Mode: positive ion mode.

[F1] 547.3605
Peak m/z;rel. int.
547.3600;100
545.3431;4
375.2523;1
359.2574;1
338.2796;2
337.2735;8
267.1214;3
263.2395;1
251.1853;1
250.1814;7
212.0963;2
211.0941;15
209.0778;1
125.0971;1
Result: Ion formula probably C30H52NaO7+. tR 8.8 min.
Annotated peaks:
- 547.3600 C30H52NaO7+ precursor
- 375.2523 C21H36NaO4+ (loss of C9H16O3)
- 359.2574 C21H36NaO3+ (loss of C9H16O4)
- 337.2735 C21H37O3+
- 267.1214 C12H20NaO5+
- 211.0941 C9H16NaO4+
- 125.0971 C8H13O+

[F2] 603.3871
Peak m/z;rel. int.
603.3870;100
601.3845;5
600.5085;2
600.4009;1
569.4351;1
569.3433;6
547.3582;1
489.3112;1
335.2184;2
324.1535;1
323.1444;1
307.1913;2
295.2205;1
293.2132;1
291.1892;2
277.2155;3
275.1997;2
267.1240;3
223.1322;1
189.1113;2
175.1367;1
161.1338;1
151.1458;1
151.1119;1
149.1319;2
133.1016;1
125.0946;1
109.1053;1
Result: Low-mass fragments fit 151.1119 C10H15O+, 133.1016 C10H13+. No confident formula. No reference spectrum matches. tR 8.8 min.

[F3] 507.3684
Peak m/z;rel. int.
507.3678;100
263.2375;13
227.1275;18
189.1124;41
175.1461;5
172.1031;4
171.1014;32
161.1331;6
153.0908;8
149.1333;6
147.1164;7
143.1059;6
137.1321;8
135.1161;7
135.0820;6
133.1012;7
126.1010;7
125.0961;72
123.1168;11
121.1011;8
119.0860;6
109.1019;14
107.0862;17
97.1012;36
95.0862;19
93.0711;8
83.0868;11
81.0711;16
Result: Ion formula probably C30H51O6+. tR 8.8 min.
Annotated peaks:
- 507.3678 C30H51O6+ precursor
- 263.2375 C18H31O+
- 227.1275 C12H19O4+
- 189.1124 C9H17O4+
- 171.1014 C9H15O3+
- 161.1331 C12H17+
- 153.0908 C9H13O2+
- 149.1333 C11H17+
- 147.1164 C11H15+
- 137.1321 C10H17+
- 133.1012 C10H13+
- 125.0961 C8H13O+
- 123.1168 C9H15+
- 121.1011 C9H13+
- 119.0860 C9H11+
- 109.1019 C8H13+
- 107.0862 C8H11+
- 97.1012 C7H13+
- 95.0862 C7H11+

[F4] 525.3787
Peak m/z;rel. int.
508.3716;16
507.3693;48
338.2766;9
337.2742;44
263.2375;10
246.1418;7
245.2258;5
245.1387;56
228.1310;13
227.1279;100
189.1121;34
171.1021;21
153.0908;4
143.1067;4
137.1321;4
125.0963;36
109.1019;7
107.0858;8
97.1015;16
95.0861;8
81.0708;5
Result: Ion formula probably C30H53O7+. tR 8.9 min.
Annotated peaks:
- 507.3693 C30H51O6+ (loss of H2O)
- 337.2742 C21H37O3+ (loss of C9H16O4)
- 263.2375 C18H31O+
- 245.1387 C12H21O5+
- 227.1279 C12H19O4+
- 189.1121 C9H17O4+
- 171.1021 C9H15O3+
- 153.0908 C9H13O2+
- 143.1067 C8H15O2+
- 137.1321 C10H17+
- 125.0963 C8H13O+
- 109.1019 C8H13+
- 107.0858 C8H11+
- 97.1015 C7H13+
- 95.0861 C7H11+
- 81.0708 C6H9+

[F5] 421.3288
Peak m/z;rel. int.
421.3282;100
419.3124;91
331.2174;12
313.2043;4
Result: Ion formula probably C24H46NaO4+. tR 8.9 min.

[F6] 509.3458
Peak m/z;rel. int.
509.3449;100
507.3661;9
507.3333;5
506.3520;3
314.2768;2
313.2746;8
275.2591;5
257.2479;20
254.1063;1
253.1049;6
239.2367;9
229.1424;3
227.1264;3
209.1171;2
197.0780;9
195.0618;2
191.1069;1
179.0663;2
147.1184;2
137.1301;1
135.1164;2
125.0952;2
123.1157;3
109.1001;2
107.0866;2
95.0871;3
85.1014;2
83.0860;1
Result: Low-mass fragments fit 85.1014 C6H13+, 83.0860 C6H11+. No confident formula. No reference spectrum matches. tR 8.9 min.

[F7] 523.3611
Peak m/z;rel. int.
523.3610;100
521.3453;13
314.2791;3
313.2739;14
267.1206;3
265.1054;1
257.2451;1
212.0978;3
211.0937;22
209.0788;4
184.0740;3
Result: Ion formula probably C28H52NaO7+. tR 9.1 min.
Annotated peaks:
- 523.3610 C28H52NaO7+ precursor
- 313.2739 C19H37O3+
- 267.1206 C12H20NaO5+
- 265.1054 C12H18NaO5+
- 211.0937 C9H16NaO4+
- 209.0788 C9H14NaO4+
- 184.0740 C9H12O4+•

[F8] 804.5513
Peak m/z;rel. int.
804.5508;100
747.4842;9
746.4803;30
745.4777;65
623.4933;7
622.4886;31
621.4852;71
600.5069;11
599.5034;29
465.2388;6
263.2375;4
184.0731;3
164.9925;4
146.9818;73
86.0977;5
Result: Ion C44H80NNaO8P+, likely [M+Na]+ of C44H80NO8P; structure open. Class: Glycerophospholipids. Confidence 0.81. tR 9.1 min.
Annotated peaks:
- 745.4777 C41H71NaO8P+ (loss of C3H9N)
- 465.2388 C23H39NaO6P+
- 263.2375 C18H31O+
- 164.9925 C2H7NaO5P+
- 146.9818 C2H5NaO4P+

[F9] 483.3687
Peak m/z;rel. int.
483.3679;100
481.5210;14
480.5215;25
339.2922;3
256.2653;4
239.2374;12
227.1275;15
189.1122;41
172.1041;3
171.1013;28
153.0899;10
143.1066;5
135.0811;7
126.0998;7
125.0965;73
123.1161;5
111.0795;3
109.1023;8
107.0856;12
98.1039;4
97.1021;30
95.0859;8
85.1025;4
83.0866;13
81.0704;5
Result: Low-mass fragments fit 143.1066 C8H15O2+, 135.0811 C9H11O+, 125.0965 C8H13O+, 107.0856 C8H11+, 95.0859 C7H11+, 81.0704 C6H9+. No confident formula. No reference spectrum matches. tR 9.1 min.

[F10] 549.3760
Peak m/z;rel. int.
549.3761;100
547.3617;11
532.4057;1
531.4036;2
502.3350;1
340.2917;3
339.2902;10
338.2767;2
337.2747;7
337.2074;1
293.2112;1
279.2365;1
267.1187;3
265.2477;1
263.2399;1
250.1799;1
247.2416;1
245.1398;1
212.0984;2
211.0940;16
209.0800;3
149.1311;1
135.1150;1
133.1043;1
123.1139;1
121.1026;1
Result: Ion formula probably C30H54NaO7+. tR 9.2 min.
Annotated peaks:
- 549.3761 C30H54NaO7+ precursor
- 339.2902 C21H39O3+
- 337.2747 C21H37O3+
- 293.2112 C18H29O3+
- 245.1398 C12H21O5+
- 211.0940 C9H16NaO4+
- 209.0800 C9H14NaO4+

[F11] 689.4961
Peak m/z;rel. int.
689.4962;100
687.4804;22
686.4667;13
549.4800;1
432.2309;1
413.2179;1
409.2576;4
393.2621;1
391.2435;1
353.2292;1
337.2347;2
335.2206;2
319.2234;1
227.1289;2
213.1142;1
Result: Ion formula probably C39H70NaO8+. A better scan would help confirm this. tR 9.2 min.

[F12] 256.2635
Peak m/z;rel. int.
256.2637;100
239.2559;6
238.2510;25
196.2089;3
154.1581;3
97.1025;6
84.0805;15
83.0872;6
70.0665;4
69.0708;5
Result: The ion is C16H34NO+. A better scan would help confirm this. tR 9.2 min.

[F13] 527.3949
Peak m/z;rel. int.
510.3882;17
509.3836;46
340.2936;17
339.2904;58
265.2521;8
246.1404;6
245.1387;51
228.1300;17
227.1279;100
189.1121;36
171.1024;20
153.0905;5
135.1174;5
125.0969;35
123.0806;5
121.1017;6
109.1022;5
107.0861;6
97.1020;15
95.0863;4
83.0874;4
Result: Ion formula probably C30H55O7+. tR 9.2 min.
Annotated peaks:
- 509.3836 C30H53O6+ (loss of H2O)
- 339.2904 C21H39O3+ (loss of C9H16O4)
- 245.1387 C12H21O5+
- 227.1279 C12H19O4+
- 189.1121 C9H17O4+
- 171.1024 C9H15O3+
- 153.0905 C9H13O2+
- 135.1174 C10H15+
- 125.0969 C8H13O+
- 123.0806 C8H11O+
- 121.1017 C9H13+
- 109.1022 C8H13+
- 107.0861 C8H11+
- 97.1020 C7H13+
- 95.0863 C7H11+

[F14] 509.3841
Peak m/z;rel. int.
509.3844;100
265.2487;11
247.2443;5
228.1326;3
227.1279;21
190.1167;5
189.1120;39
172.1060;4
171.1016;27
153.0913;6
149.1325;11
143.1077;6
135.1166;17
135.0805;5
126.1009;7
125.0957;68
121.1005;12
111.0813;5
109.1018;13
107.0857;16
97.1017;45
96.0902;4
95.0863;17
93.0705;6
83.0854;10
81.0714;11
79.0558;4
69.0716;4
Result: Ion formula probably C30H53O6+. Confidence 0.59. tR 9.2 min.
Annotated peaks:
- 509.3844 C30H53O6+ precursor
- 227.1279 C12H19O4+
- 189.1120 C9H17O4+
- 171.1016 C9H15O3+
- 153.0913 C9H13O2+
- 149.1325 C11H17+
- 143.1077 C8H15O2+
- 135.1166 C10H15+
- 135.0805 C9H11O+
- 125.0957 C8H13O+
- 111.0813 C7H11O+
- 109.1018 C8H13+
- 107.0857 C8H11+
- 97.1017 C7H13+
- 95.0863 C7H11+
- 93.0705 C7H9+
- 83.0854 C6H11+

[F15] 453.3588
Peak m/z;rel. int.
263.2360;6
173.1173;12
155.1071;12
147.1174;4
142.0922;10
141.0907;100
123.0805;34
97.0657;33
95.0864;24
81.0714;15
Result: Low-mass fragments fit 173.1173 C9H17O3+, 155.1071 C9H15O2+, 123.0805 C8H11O+. No confident formula. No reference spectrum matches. tR 9.3 min.

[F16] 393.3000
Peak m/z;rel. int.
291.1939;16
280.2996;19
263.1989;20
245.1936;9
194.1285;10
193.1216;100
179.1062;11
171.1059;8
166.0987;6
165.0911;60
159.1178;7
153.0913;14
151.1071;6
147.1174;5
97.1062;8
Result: Ion formula probably C24H41O4+. tR 9.4 min.

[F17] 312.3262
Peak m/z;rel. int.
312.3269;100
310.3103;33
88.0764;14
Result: Ion C20H42NO+, likely [M+H]+ of C20H41NO; structure open. tR 9.4 min.

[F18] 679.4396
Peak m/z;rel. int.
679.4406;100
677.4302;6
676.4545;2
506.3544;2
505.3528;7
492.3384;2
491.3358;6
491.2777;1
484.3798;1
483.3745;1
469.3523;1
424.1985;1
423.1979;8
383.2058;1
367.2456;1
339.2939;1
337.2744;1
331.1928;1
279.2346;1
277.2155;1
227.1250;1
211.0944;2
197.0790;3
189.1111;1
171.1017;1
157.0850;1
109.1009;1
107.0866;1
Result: The ion is C36H64NaO10+. This ion alone may not settle the call. tR 9.4 min.

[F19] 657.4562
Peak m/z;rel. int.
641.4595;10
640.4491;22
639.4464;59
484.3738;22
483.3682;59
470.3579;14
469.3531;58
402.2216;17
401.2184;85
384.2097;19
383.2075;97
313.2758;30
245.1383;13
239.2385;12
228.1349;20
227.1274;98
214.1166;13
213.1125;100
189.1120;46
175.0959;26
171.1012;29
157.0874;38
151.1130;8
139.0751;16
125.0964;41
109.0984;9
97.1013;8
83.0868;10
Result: Ion formula probably C36H65O10+. tR 9.4 min.
Annotated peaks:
- 639.4464 C36H63O9+ (loss of H2O)
- 483.3682 C28H51O6+ (loss of C8H14O4)
- 469.3531 C27H49O6+ (loss of C9H16O4)
- 401.2184 C20H33O8+
- 383.2075 C20H31O7+
- 245.1383 C12H21O5+
- 239.2385 C16H31O+
- 227.1274 C12H19O4+
- 213.1125 C11H17O4+
- 189.1120 C9H17O4+
- 171.1012 C9H15O3+
- 151.1130 C10H15O+
- 139.0751 C8H11O2+
- 125.0964 C8H13O+
- 97.1013 C7H13+

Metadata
Source given for the study: food metagenome
Mass spectrometer: maXis
Preparation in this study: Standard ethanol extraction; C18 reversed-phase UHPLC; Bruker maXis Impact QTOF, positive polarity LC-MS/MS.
Sample metadata: method: C18 RP-UHPLC, positive mode, maXis Impact; extract: ethanol; material: poppy seed
Study: GFOP - Food - Plate11 grain nut
